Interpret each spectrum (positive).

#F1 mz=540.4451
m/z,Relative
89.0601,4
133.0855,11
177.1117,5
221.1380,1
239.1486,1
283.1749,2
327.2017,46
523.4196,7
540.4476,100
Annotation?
Ion C28H62NO8+, likely [M+NH4]+ of C28H58O8; structure open. Eluted at 2.4 min.
Annotated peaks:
540.4476 C28H62NO8+ precursor
523.4196 C28H59O8+ (loss of NH3)
327.2017 C14H31O8+
Chance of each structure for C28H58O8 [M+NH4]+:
0.26 CCCCCCCCCCCCCCOCCOCCOCCOCCOCCOCCOCCO
0.06 CCCCCCCCCCCCC(C)OCCOCCOCCOCCOCCOCCOCCO (in silico)
0.68 none of these

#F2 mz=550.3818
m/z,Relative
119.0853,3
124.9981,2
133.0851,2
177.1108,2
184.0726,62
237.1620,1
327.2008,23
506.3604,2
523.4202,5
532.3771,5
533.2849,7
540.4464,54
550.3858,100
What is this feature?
[M+H]+ of LPC 20:1, C28H56NO7P. Eluted at 2.4 min.

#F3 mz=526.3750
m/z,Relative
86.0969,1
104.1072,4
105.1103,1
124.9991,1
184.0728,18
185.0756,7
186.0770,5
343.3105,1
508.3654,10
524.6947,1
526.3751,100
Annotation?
Neutral losses: H2O to 508.3654. Low-mass fragments fit 104.1072 C5H14NO+. Possible markers: 104.1072 (choline). Eluted at 2.5 min.

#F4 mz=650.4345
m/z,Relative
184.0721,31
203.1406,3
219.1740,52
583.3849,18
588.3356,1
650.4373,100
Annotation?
Ion C33H65NO9P+, likely [M+H]+ of C33H64NO9P; structure open. Likely class: Glycerophospholipids. Eluted at 2.6 min.
Annotated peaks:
650.4373 C33H65NO9P+ precursor
219.1740 C15H23O+
184.0721 C5H15NO4P+

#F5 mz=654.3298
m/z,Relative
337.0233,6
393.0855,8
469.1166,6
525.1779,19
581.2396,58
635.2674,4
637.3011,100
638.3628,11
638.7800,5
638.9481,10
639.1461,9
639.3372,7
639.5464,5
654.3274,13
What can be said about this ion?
Tentatively CC(C)(C)c1ccc(OP2(=O)OCC3(CO2)COP(=O)(Oc2ccc(C(C)(C)C)cc2C(C)(C)C)OC3)c(C(C)(C)C)c1 (C33H50O8P2, [M+NH4]+). Eluted at 2.6 min.
Annotated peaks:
654.3274 C33H54NO8P2+ precursor
637.3011 C33H51O8P2+ (loss of NH3)
581.2396 C29H43O8P2+ (loss of C4H11N)
525.1779 C25H35O8P2+
469.1166 C21H27O8P2+
393.0855 C15H23O8P2+
Chance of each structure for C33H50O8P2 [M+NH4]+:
0.62 CC(C)(C)c1ccc(OP2(=O)OCC3(CO2)COP(=O)(Oc2ccc(C(C)(C)C)cc2C(C)(C)C)OC3)c(C(C)(C)C)c1
0.38 none of these

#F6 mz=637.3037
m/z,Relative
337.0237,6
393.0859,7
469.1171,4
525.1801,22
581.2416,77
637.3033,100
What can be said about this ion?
Ion formula probably C33H51O8P2+. This ion alone may not settle the call. Eluted at 2.6 min.
Annotated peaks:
637.3033 C33H51O8P2+ precursor
581.2416 C29H43O8P2+ (loss of C4H8)
525.1801 C25H35O8P2+
469.1171 C21H27O8P2+
393.0859 C15H23O8P2+

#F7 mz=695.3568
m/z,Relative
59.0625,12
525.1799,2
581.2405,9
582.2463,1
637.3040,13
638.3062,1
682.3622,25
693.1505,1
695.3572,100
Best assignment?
Ion formula probably C35H57N2O8P2+. This ion alone may not settle the call. Eluted at 2.6 min.

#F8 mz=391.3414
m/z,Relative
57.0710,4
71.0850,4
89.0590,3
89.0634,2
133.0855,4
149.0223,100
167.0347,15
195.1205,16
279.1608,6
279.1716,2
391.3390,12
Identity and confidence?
Ion formula probably C22H47O5+. Eluted at 2.6 min.

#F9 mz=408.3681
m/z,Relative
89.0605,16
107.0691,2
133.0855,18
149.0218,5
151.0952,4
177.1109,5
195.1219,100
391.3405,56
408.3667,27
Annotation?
[M+NH4]+ of C22H46O5; a weak lead is 2-[2-[2-(2-tetradecoxyethoxy)ethoxy]ethoxy]ethanol, CCCCCCCCCCCCCCOCCOCCOCCOCCO or something close to it. Likely class: Organooxygen compounds. Eluted at 2.7 min.
Annotated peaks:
408.3667 C22H50NO5+ precursor
391.3405 C22H47O5+ (loss of NH3)
195.1219 C8H19O5+
151.0952 C6H15O4+
Chance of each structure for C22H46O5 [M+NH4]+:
0.51 2-[2-[2-(2-tetradecoxyethoxy)ethoxy]ethoxy]ethanol, CCCCCCCCCCCCCCOCCOCCOCCOCCO
0.49 none of these

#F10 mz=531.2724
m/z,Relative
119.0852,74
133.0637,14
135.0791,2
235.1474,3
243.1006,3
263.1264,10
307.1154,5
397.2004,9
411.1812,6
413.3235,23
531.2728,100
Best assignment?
Ion formula probably C33H39O6+. This ion alone may not settle the call. Eluted at 2.7 min.
Annotated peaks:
531.2728 C33H39O6+ precursor
411.1812 C24H27O6+
397.2004 C24H29O5+
307.1154 C16H19O6+
263.1264 C15H19O4+
235.1474 C18H19+
133.0637 C9H9O+
119.0852 C9H11+

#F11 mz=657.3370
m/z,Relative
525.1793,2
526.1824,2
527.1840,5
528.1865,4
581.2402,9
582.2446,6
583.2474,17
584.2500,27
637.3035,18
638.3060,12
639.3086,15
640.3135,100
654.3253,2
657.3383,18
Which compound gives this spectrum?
Tentative formulas, best first: C41H48ClF2N2O+ (70% of fragment height). Eluted at 2.7 min.

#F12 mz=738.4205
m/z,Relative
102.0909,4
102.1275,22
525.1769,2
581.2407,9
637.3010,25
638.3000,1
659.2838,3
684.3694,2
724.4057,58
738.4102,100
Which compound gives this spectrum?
Low-mass fragments fit 102.1275 C6H16N+. Tentative formulas, best first: C42H60NO10+ (77% of fragment height). Eluted at 2.7 min.

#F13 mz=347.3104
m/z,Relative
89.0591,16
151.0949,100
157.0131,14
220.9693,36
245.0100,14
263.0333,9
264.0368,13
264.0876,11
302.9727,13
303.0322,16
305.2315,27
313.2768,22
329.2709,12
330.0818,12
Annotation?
Low-mass fragments fit 89.0591 C4H9O2+. Possible markers: 89.0591 (polyethylene glycol unit). Eluted at 2.8 min.

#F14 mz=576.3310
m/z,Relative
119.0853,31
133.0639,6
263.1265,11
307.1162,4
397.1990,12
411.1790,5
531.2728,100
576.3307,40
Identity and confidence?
Neutral losses: C2H7N to 531.2728. Low-mass fragments fit 119.0853 C9H11+. Tentative formulas, best first: C35H46NO6+ (100% of fragment height). Eluted at 2.8 min.

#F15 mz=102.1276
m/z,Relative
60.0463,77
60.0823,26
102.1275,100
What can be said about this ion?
Ion formula probably C6H16N+. Eluted at 2.9 min.

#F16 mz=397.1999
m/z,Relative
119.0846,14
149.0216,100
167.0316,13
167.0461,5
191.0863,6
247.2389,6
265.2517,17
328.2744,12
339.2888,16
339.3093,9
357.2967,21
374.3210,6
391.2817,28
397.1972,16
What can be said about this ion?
Ion formula probably C24H29O5+. A better scan would help confirm this. Some main peaks are unassigned, so the spectrum may be mixed. Eluted at 2.9 min.

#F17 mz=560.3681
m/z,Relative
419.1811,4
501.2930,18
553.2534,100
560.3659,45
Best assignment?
Ion formula probably C27H56NNaO7P+. Some main peaks are unassigned, so the spectrum may be mixed. Eluted at 3.0 min.

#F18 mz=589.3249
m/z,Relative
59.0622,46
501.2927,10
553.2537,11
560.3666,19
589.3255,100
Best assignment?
Ion formula probably C35H45N2O6+. This ion alone may not settle the call. Eluted at 3.0 min.

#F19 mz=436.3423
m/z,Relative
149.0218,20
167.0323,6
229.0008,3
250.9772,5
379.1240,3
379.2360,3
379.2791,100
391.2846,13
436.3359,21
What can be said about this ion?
Ion formula probably C26H46NO4+. A better scan would help confirm this. Some main peaks are unassigned, so the spectrum may be mixed. Eluted at 3.0 min.

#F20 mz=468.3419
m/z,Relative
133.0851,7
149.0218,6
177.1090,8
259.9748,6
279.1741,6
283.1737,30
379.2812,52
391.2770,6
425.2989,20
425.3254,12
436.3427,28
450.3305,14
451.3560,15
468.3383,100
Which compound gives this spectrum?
Neutral losses: H2O to 450.3305. Eluted at 3.0 min.

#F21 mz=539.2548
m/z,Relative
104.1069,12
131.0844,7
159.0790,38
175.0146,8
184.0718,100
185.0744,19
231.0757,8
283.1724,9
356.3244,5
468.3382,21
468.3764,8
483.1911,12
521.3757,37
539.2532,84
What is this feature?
Neutral losses: C4H8 to 483.1911. Low-mass fragments fit 104.1069 C5H14NO+. Eluted at 3.0 min.

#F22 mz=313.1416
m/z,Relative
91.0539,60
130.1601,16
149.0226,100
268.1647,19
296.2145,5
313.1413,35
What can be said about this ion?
Likely Benzyl butyl phthalate, CCCCOC(=O)c1ccccc1C(=O)OCc1ccccc1 or a close isomer (C19H20O4, [M+H]+). Likely class: Benzene and substituted derivatives. Eluted at 3.0 min.
Annotated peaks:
313.1413 C19H21O4+ precursor
149.0226 C8H5O3+
91.0539 C7H7+
Chance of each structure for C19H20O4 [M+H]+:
0.71 Benzyl butyl phthalate, CCCCOC(=O)c1ccccc1C(=O)OCc1ccccc1
0.29 none of these

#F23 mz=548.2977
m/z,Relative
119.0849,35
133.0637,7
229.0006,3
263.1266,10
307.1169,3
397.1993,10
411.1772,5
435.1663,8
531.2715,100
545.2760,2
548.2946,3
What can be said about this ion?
Ion C33H42NO6+, likely [M+NH4]+ of C33H38O6; structure open. Eluted at 3.0 min.
Annotated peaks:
548.2946 C33H42NO6+ precursor
531.2715 C33H39O6+ (loss of NH3)
411.1772 C24H27O6+
397.1993 C24H29O5+
263.1266 C15H19O4+
133.0637 C9H9O+
119.0849 C9H11+

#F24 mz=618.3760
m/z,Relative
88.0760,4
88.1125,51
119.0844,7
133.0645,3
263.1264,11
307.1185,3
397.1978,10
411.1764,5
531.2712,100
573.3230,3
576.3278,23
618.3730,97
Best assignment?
Neutral losses: C3H6 to 576.3278. Low-mass fragments fit 88.1125 C5H14N+. Tentative formulas, best first: C31H57NO9P+ (93% of fragment height). Eluted at 3.1 min.

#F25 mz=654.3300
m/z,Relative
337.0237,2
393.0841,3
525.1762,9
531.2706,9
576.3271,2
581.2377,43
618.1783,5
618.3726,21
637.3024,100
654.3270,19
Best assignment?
Tentatively CC(C)(C)c1ccc(OP2(=O)OCC3(CO2)COP(=O)(Oc2ccc(C(C)(C)C)cc2C(C)(C)C)OC3)c(C(C)(C)C)c1 (C33H50O8P2, [M+NH4]+). Eluted at 3.1 min.
Annotated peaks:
654.3270 C33H54NO8P2+ precursor
637.3024 C33H51O8P2+ (loss of NH3)
581.2377 C29H43O8P2+ (loss of C4H11N)
525.1762 C25H35O8P2+
Chance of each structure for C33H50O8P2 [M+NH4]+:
0.61 CC(C)(C)c1ccc(OP2(=O)OCC3(CO2)COP(=O)(Oc2ccc(C(C)(C)C)cc2C(C)(C)C)OC3)c(C(C)(C)C)c1
0.39 none of these

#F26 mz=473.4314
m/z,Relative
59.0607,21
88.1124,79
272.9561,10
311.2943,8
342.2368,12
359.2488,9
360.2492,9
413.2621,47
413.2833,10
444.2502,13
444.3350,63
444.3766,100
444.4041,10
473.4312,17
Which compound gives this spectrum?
Low-mass fragments fit 88.1124 C5H14N+, 59.0607 C2H7N2+. Eluted at 3.1 min.

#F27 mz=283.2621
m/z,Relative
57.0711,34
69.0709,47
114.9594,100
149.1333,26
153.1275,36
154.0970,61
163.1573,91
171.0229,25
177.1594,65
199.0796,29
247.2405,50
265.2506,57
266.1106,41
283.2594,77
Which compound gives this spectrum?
Neutral losses: H2O to 265.2506, 2 H2O to 247.2405. Low-mass fragments fit 153.1275 C10H17O+. Eluted at 3.1 min.

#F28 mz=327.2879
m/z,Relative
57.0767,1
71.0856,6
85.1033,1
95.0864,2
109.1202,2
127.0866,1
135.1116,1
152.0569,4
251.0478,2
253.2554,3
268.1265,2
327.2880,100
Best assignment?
Ion formula probably C20H39O3+. Eluted at 3.2 min.

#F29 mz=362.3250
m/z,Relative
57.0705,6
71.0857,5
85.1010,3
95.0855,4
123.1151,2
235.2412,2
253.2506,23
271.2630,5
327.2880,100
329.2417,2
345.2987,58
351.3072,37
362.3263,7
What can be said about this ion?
Probably MG 17:0, C20H40O4, as [M+NH4]+. Eluted at 3.2 min.
Annotated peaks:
362.3263 C20H44NO4+ precursor
345.2987 C20H41O4+ (loss of NH3)
327.2880 C20H39O3+ (loss of H2O + NH3)
271.2630 C17H35O2+ (loss of C3H9NO2)
253.2506 C17H33O+
71.0857 C5H11+
57.0705 C4H9+

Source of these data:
Sample origin: Mus musculus
Preparation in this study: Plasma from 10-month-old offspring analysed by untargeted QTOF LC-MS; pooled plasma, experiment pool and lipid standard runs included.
This injection: time: 10 months; treatment: maternal control diet plus BPA; material: plasma
Dataset: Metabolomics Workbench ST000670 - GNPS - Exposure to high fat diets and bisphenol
